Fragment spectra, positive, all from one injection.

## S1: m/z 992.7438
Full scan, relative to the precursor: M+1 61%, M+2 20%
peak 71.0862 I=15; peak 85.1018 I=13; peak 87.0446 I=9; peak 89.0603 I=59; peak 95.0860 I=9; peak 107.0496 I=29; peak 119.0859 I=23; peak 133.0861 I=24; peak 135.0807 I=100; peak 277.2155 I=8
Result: Low-mass fragments fit 135.0807 C9H11O+, 133.0861 C6H13O3+, 119.0859 C9H11+, 107.0496 C7H7O+, 95.0860 C7H11+, 89.0603 C4H9O2+, 85.1018 C6H13+, 71.0862 C5H11+. RT 6.3 min.

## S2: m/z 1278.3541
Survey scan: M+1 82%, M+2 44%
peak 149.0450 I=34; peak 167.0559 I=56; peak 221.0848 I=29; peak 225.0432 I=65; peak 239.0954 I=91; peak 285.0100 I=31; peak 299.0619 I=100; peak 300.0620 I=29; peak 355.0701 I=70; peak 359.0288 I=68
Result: Low-mass fragments fit 149.0450 C5H9O5+. RT 6.3 min.

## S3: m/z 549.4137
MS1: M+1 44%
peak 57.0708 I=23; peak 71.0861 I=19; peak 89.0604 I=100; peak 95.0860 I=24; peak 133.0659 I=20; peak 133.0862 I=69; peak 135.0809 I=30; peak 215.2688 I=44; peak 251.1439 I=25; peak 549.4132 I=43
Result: Best ion formula, uncertain: C31H58NaO6+. This spectrum alone may not be enough to confirm it. Estimated probability 0.66. RT 6.3 min.

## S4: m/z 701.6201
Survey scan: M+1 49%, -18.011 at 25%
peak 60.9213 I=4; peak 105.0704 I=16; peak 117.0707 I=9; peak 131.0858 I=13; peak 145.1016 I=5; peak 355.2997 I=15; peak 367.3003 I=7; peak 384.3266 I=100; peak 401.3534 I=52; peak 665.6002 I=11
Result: Neutral losses: 2 H2O to 665.6002. Best ion formula, uncertain: C44H81N2O4+. Estimated probability 0.67. RT 6.3 min.
Structure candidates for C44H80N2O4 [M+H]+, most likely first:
CCCCCCC(O)CCCCCCCCCCC(=O)NCc1cccc(CNC(=O)CCCCCCCCCCC(O)CCCCCC)c1 0.43
other 0.57

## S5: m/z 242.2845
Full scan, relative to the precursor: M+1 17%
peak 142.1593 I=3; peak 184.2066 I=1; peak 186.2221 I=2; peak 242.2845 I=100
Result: Neutral losses: C4H8 to 186.2221. Tentatively Tetrabutylammonium, CCCC[N+](CCCC)(CCCC)CCCC (C16H36N, [M]+). Estimated probability 0.54. RT 6.3 min.
Structure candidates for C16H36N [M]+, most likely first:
Tetrabutylammonium, CCCC[N+](CCCC)(CCCC)CCCC 0.54
other 0.46

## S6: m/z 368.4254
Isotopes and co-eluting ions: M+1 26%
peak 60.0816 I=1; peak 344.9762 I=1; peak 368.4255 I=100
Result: Best ion formula, uncertain: C25H54N+. RT 6.4 min.

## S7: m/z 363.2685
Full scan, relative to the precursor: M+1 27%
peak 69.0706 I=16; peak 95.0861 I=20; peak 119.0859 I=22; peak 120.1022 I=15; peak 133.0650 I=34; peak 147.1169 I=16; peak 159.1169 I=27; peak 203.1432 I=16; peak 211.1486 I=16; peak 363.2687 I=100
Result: Ion C26H35O+, likely [M+H]+ of C26H34O; structure open. Estimated probability 0.80. RT 6.4 min.
Structure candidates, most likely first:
C=CC(C)=CC=CC=C(C)C=CC=C(C)C=CC1=C(C)C(=O)CCC1(C)C as [M+H]+ (in silico) 0.17
C=CC(C)=CC=CC=C(C)C=CC=C(C)C=CC12OC1(C)CC(O)CC2(C)C as [M+H-H2O]+ 0.04
other 0.79

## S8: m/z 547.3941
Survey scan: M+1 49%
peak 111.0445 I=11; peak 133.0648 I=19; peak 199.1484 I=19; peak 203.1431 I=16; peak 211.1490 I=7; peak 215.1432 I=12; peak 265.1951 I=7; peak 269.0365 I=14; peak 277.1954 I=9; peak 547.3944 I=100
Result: Ion C40H51O+, likely [M+H]+ of C40H50O; structure open. Class: Prenol lipids. Estimated probability 0.74. RT 6.4 min.

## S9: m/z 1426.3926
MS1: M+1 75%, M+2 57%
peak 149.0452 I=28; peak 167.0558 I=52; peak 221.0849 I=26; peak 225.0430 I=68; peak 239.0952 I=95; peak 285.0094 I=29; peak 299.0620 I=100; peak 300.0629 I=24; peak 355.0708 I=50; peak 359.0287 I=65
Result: Reads as siloxane background ion. Estimated probability 0.95. RT 6.4 min.

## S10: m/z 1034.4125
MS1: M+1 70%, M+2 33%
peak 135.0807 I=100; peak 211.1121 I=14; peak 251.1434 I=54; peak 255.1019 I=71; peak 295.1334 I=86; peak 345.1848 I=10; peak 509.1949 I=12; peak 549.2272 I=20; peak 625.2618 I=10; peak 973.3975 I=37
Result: Low-mass fragments fit 135.0807 C9H11O+. RT 6.4 min.

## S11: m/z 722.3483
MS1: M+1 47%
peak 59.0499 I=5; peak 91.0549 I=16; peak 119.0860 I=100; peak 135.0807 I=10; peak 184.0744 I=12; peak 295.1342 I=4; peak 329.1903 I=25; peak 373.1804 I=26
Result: Fragments: 373.1804 C25H25O3+, 329.1903 C24H25O+, 119.0860 C9H11+. Tentatively CC(C)(c1ccccc1)c1ccc(OC(=O)Oc2ccc(C(C)(C)c3ccc(OC(=O)Oc4ccc(C(C)(C)c5ccccc5)cc4)cc3)cc2)cc1 (C47H44O6, [M+NH4]+). Estimated probability 0.56. RT 6.5 min.
Structure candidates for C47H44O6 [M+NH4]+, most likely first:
CC(C)(c1ccccc1)c1ccc(OC(=O)Oc2ccc(C(C)(C)c3ccc(OC(=O)Oc4ccc(C(C)(C)c5ccccc5)cc4)cc3)cc2)cc1 0.56
other 0.44

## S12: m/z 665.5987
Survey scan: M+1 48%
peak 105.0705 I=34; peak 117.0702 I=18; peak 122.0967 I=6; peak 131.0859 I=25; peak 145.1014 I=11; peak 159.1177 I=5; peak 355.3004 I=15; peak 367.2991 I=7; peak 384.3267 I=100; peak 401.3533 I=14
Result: Main product ions: 384.3267 C26H42NO+, 131.0859 C10H11+, 117.0702 C9H9+, 105.0705 C8H9+. Best ion formula, uncertain: C44H77N2O2+. Estimated probability 0.53. RT 6.5 min.
Structure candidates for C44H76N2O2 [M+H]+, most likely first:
CCCCCCCCC=CCCCCCCCC(=O)NCc1cccc(CNC(=O)CCCCCCCC=CCCCCCCCC)c1 0.10
CCCCCCCCC=CCCCCCCCC(=O)NCc1ccc(CNC(=O)CCCCCCCC=CCCCCCCCC)cc1 0.05
other 0.85

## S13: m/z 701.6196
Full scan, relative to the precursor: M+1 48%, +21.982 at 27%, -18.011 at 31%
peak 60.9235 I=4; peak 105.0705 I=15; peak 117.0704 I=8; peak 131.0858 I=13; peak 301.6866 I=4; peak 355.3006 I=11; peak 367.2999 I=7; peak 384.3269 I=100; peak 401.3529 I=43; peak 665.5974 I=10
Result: Best ion formula, uncertain: C44H81N2O4+. Estimated probability 0.67. RT 6.6 min.
Structure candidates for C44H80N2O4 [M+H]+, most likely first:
CCCCCCC(O)CCCCCCCCCCC(=O)NCc1cccc(CNC(=O)CCCCCCCCCCC(O)CCCCCC)c1 0.43
other 0.57

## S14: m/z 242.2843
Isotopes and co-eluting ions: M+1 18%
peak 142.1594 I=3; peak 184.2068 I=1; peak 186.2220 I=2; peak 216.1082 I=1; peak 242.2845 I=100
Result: Neutral losses: C4H8 to 186.2220. [M]+ of C16H36N, probably Tetrabutylammonium, CCCC[N+](CCCC)(CCCC)CCCC. Estimated probability 0.81. RT 6.6 min.
Structure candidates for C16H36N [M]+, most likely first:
Tetrabutylammonium, CCCC[N+](CCCC)(CCCC)CCCC 0.81
other 0.19

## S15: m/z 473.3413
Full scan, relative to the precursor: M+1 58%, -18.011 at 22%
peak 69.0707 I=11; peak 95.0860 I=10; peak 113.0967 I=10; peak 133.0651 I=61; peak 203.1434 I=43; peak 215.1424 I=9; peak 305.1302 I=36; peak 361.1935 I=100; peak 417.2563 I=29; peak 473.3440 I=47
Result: Best ion formula, uncertain: C33H45O2+. RT 6.6 min.

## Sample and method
Source: Danio rerio
Mass spectrometer: Thermo Q Exactive HF-X Orbitrap
Material: muscle
Genotype: tango2 mutant
Method: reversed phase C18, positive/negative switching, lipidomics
Time: 4 weeks
Sample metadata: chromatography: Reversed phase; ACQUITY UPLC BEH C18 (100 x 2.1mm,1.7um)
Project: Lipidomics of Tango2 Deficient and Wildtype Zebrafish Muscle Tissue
